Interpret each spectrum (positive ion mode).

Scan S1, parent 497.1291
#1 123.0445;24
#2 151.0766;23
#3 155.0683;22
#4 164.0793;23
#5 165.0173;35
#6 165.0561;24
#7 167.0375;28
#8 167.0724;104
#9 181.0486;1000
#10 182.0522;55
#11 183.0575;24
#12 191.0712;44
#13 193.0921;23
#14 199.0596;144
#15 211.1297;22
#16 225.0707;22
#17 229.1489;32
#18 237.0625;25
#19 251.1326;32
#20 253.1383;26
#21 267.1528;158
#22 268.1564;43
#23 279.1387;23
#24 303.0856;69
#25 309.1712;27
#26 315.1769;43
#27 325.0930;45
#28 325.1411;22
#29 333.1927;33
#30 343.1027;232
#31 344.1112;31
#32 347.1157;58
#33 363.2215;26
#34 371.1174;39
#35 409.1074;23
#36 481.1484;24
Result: Likely formula C22H24O13 ([M+H]+, ion C22H25O13+). Likely class: Tannins. RT 2.9 min.
Peaks: 181.0486 C9H9O4+; 191.0712 C11H11O3+; 199.0596 C9H11O5+; 303.0856 C16H15O6+; 325.0930 C15H17O8+; 343.1027 C15H19O9+
Possible structures for C22H24O13 [M+H]+ (probability): COc1cc(C(=O)OCC2OC(Oc3ccc(O)c(C(=O)O)c3)C(O)C(O)C2O)cc(OC)c1O 24%; none of these 76%

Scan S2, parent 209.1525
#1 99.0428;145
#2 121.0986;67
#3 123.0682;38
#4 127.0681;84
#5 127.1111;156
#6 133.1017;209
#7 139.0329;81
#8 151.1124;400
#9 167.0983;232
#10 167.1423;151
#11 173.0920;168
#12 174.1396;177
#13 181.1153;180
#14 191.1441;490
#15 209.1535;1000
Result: Likely formula C13H20O2 ([M+H]+, ion C13H21O2+). RT 2.9 min.
Peaks: 99.0428 C5H7O2+; 127.1111 C8H15O+ (C5H6O lost); 133.1017 C10H13+ (C3H8O2 lost); 151.1124 C10H15O+ (C3H6O lost); 167.1423 C11H19O+ (C2H2O lost); 191.1441 C13H19O+ (H2O lost); 209.1535 C13H21O2+ precursor
Possible structures for C13H20O2 [M+H]+ (probability): CC(=O)C=CC12OC1(C)CCCC2(C)C 39%; 2-methyl-3-(2-oxopropyl)-5-prop-1-en-2-ylcyclohexan-1-one, C=C(C)C1CC(=O)C(C)C(CC(C)=O)C1 11%; hydroxy-beta-ionone, CC(=O)C=CC1=C(C)CC(O)CC1(C)C 7%; none of these 43%

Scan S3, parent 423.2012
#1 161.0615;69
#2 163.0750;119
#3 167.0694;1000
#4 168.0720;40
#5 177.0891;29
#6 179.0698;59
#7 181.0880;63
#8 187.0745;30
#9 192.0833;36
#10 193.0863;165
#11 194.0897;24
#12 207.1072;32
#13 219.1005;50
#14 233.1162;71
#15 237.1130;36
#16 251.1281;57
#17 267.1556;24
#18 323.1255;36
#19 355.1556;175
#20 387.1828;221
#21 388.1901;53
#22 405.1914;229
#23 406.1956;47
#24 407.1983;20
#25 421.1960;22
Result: Tentatively 5,5'-Dimethoxysecoisolariciresinol, COc1cc(CC(CO)C(CO)Cc2cc(OC)c(O)c(OC)c2)cc(OC)c1O (C22H30O8, [M+H]+). Likely class: Dibenzylbutane lignans. RT 3.0 min.
Peaks: 163.0750 C10H11O2+; 167.0694 C9H11O3+; 179.0698 C10H11O3+; 193.0863 C11H13O3+; 219.1005 C13H15O3+; 233.1162 C14H17O3+; 251.1281 C14H19O4+; 355.1556 C21H23O5+ (CH8O3 lost); 387.1828 C22H27O6+ (2 H2O lost); 405.1914 C22H29O7+ (H2O lost)
Possible structures for C22H30O8 [M+H]+ (probability): 5,5'-Dimethoxysecoisolariciresinol, COc1cc(CC(CO)C(CO)Cc2cc(OC)c(O)c(OC)c2)cc(OC)c1O 57%; none of these 43%

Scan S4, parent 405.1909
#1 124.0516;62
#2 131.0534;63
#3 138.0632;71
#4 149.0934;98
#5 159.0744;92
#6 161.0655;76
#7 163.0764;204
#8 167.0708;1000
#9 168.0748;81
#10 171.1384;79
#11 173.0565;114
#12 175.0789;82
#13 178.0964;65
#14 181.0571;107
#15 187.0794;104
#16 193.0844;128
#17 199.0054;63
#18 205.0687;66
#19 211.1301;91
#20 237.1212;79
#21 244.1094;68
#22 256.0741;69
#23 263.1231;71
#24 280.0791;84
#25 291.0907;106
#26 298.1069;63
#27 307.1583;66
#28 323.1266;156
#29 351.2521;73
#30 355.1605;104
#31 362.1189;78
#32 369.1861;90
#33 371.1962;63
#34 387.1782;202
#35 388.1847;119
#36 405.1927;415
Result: Likely formula C22H28O7 ([M+H]+, ion C22H29O7+). A better scan would help confirm this. RT 3.0 min.
Peaks: 163.0764 C10H11O2+; 167.0708 C9H11O3+; 171.1384 C10H19O2+; 193.0844 C11H13O3+; 205.0687 C8H13O6+; 323.1266 C20H19O4+ (C2H10O3 lost); 387.1782 C22H27O6+ (H2O lost); 405.1927 C22H29O7+ precursor

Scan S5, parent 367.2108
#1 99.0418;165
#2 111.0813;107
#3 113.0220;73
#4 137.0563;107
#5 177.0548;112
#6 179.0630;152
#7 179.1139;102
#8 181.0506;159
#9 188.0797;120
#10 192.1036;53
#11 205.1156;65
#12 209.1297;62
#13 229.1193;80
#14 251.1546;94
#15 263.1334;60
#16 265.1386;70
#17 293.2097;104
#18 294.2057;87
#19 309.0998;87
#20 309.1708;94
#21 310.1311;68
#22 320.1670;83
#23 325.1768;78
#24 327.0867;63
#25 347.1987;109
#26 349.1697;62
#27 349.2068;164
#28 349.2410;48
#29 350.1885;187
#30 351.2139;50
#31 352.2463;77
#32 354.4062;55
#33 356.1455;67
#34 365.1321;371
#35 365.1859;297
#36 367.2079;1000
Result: Tentative composition C18H32NaO6+. A better scan would help confirm this. RT 3.0 min.

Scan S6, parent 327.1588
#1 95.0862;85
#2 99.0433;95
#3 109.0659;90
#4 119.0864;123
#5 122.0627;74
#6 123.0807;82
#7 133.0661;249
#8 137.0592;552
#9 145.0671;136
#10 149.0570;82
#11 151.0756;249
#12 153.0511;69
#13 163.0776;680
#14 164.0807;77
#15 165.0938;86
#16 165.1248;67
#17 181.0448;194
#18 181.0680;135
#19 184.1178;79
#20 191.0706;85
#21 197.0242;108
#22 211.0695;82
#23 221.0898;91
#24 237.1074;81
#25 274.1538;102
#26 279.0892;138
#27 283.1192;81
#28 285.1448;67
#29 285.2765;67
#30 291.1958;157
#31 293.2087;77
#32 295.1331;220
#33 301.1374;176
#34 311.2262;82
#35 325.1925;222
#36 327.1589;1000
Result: The ion is C20H23O4+. RT 3.0 min.

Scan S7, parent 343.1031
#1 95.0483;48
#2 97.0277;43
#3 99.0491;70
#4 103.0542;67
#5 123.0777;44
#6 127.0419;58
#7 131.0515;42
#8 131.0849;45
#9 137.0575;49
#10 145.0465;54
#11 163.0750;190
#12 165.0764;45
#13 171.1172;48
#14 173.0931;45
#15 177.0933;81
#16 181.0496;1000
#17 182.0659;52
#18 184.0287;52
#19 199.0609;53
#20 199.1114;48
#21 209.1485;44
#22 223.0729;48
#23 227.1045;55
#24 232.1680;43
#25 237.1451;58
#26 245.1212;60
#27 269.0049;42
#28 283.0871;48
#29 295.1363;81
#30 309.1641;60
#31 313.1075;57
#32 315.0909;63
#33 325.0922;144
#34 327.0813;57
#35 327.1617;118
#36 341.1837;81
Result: Tentative composition C15H19O9+. RT 2.9 min.
Peaks: 95.0483 C6H7O+; 97.0277 C5H5O2+; 103.0542 C8H7+; 131.0849 C10H11+; 163.0750 C10H11O2+; 165.0764 C6H13O5+; 181.0496 C9H9O4+; 199.0609 C9H11O5+; 325.0922 C15H17O8+ (H2O lost)

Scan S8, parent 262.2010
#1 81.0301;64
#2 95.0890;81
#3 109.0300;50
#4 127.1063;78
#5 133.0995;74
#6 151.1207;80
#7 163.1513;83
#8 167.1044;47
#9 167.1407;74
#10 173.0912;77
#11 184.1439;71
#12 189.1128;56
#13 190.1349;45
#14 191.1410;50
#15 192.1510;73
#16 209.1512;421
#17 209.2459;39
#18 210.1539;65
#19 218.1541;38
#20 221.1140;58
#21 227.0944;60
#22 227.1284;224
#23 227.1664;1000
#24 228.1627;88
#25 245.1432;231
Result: The ion is C13H28NO4+. A better scan would help confirm this. RT 3.0 min.

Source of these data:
Mass spectrometer: maXis
Run type: blank
Project: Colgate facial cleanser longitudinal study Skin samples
Keywords: Facial cleanser, skin, temporal
